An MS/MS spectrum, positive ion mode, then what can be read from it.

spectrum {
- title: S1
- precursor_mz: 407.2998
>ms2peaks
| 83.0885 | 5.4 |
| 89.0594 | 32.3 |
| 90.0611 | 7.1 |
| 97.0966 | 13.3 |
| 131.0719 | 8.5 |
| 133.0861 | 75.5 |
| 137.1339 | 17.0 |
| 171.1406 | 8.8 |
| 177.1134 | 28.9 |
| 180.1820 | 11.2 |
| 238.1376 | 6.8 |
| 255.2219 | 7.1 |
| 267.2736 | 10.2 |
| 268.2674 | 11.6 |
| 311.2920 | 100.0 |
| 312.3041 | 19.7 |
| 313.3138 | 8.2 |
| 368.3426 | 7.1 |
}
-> Best ion formula, uncertain: C21H43O7+. This scan alone may not settle the call. Elutes at 8.0 min.

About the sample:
Organism or sample type: Homo sapiens
Instrument: maXis
Study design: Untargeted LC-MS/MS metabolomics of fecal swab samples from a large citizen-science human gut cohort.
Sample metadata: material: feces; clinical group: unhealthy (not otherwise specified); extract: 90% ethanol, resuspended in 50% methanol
Study: AmericanGut3K dataset
